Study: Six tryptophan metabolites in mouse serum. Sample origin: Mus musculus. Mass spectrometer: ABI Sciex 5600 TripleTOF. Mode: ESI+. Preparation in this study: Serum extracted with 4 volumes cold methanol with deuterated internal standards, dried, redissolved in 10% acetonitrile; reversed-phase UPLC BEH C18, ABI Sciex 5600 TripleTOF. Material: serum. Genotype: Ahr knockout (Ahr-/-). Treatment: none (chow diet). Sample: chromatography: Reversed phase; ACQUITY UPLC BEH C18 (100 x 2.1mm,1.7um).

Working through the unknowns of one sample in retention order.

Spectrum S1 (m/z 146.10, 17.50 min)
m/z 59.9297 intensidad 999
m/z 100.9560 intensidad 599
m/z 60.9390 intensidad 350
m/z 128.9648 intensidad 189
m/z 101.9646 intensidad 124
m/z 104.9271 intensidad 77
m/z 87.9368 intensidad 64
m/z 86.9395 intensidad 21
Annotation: Reads as inorganic or metal-containing ion.

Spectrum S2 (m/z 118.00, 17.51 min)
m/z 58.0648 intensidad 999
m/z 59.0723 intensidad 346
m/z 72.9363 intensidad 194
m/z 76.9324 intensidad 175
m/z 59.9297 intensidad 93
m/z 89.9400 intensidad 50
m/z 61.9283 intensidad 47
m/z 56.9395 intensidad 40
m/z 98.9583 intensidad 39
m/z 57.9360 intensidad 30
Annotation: Reads as inorganic or metal-containing ion. This scan alone may not settle the call.

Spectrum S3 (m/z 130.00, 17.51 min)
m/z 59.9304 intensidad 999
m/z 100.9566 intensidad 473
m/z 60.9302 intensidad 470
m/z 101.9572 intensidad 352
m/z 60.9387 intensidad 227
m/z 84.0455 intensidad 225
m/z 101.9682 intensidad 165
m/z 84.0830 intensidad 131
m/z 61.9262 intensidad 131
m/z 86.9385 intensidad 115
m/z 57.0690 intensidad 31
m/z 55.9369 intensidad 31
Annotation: Reads as inorganic or metal-containing ion.

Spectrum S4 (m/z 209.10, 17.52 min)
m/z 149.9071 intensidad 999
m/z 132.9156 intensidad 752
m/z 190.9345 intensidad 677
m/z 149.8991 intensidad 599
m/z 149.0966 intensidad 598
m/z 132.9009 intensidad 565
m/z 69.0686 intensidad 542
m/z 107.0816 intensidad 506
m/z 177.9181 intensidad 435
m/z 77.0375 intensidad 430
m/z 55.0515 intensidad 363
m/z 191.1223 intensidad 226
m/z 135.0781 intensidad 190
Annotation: Reads as inorganic or metal-containing ion. This scan alone may not settle the call.

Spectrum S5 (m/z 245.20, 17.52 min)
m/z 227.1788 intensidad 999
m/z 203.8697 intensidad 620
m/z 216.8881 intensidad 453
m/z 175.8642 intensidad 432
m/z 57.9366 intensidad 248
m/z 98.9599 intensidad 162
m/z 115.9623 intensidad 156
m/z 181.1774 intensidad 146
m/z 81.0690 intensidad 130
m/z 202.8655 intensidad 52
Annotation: Reads as inorganic or metal-containing ion.

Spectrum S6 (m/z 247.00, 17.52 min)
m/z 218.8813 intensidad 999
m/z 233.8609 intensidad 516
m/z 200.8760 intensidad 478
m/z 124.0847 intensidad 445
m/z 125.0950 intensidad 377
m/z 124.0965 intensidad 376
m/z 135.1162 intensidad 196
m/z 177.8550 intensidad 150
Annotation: Reads as inorganic or metal-containing ion. This scan alone may not settle the call.

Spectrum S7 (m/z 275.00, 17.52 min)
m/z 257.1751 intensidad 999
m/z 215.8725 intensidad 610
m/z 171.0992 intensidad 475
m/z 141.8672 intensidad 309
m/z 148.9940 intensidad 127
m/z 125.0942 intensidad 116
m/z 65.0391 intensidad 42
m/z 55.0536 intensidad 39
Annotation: Reads as inorganic or metal-containing ion. This scan alone may not settle the call.

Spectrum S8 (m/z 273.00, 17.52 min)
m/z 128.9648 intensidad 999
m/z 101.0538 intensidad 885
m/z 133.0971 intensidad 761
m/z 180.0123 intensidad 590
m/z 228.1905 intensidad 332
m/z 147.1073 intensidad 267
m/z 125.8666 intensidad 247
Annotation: Reads as inorganic or metal-containing ion. This scan alone may not settle the call.

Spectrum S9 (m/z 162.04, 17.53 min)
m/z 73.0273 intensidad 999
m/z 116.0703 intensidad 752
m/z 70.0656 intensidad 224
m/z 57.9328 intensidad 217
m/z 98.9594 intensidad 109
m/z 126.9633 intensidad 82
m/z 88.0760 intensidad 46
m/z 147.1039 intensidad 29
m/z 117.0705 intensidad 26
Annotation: Unknown.

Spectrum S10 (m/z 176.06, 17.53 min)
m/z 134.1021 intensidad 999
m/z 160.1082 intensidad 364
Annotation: Reads as inorganic or metal-containing ion. This scan alone may not settle the call.

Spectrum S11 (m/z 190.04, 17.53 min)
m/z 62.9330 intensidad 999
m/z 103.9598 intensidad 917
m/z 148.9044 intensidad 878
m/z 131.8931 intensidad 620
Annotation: Reads as inorganic or metal-containing ion. This scan alone may not settle the call.

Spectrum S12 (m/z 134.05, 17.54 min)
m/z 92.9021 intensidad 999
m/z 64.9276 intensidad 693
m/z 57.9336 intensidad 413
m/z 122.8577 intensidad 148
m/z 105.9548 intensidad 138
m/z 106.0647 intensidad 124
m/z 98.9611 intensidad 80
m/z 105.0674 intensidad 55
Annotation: Reads as inorganic or metal-containing ion.

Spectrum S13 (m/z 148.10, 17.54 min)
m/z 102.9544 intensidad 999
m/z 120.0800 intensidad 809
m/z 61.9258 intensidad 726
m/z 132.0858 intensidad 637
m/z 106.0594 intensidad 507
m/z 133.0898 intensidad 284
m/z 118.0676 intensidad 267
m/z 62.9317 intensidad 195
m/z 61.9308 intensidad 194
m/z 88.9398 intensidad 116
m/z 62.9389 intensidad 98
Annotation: Reads as inorganic or metal-containing ion. This scan alone may not settle the call.

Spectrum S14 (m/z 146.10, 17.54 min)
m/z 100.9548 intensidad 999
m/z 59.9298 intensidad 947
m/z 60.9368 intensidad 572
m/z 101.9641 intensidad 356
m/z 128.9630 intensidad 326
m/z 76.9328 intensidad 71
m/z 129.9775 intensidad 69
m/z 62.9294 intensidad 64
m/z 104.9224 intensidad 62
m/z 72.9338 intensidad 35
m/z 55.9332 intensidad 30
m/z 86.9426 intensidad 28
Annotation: Reads as inorganic or metal-containing ion.

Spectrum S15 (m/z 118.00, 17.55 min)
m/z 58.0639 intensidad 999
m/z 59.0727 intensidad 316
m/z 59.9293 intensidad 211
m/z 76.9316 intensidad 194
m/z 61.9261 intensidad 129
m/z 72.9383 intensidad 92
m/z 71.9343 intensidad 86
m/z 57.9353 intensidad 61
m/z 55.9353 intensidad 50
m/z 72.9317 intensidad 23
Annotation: Reads as inorganic or metal-containing ion. This scan alone may not settle the call.

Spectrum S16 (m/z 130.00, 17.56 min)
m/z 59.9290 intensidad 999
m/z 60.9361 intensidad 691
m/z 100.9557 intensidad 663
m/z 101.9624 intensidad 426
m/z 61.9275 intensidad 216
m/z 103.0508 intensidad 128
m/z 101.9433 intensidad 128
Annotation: Reads as inorganic or metal-containing ion.

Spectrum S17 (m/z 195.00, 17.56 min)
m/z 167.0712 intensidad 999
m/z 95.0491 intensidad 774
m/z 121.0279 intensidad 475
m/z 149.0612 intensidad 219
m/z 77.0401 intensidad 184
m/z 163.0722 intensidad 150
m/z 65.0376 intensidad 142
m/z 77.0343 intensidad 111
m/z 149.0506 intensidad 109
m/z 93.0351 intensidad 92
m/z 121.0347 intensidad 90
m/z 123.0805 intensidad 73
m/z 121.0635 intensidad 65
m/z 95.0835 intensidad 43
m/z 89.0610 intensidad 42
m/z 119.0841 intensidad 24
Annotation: Not annotated.

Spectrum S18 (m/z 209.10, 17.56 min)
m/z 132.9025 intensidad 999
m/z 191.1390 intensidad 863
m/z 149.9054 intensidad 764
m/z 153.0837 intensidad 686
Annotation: Reads as inorganic or metal-containing ion. This scan alone may not settle the call.

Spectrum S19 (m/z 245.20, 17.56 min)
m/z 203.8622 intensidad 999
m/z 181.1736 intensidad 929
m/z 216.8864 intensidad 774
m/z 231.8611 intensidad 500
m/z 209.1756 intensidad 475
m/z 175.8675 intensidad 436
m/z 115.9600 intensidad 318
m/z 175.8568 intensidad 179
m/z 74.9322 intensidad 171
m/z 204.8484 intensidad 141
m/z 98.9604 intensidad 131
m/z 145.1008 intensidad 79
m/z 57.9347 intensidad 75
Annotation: Reads as inorganic or metal-containing ion. This scan alone may not settle the call.

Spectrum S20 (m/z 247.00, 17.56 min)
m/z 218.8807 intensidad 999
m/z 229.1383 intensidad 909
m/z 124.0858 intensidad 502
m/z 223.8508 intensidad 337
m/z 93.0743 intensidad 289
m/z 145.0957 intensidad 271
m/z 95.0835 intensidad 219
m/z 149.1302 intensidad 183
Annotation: Reads as inorganic or metal-containing ion. This scan alone may not settle the call.

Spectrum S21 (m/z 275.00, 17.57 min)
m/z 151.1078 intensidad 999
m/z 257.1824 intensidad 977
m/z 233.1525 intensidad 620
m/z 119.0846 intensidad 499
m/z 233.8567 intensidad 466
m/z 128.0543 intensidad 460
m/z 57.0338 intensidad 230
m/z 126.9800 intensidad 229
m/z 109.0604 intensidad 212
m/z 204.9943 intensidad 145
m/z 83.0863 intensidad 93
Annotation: Reads as inorganic or metal-containing ion. This scan alone may not settle the call.

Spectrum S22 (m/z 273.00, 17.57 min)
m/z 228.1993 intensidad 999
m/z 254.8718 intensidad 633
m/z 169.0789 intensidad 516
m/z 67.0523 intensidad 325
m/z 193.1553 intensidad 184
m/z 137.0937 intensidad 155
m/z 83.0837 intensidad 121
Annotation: Reads as inorganic or metal-containing ion. This scan alone may not settle the call.

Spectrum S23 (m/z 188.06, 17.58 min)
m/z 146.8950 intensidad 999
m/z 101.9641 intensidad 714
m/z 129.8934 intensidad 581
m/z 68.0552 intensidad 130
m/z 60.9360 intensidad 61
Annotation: Reads as inorganic or metal-containing ion. This scan alone may not settle the call.

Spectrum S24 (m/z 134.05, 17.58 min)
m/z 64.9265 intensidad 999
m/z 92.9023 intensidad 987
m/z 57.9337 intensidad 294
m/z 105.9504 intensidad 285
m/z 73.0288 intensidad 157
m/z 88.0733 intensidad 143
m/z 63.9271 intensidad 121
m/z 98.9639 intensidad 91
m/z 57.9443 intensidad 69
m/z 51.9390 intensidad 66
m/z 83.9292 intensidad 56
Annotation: Reads as inorganic or metal-containing ion.

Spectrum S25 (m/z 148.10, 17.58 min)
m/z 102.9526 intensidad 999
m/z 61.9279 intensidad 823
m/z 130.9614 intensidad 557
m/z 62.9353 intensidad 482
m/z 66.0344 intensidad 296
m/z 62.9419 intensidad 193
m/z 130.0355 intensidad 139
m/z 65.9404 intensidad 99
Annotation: Reads as inorganic or metal-containing ion.
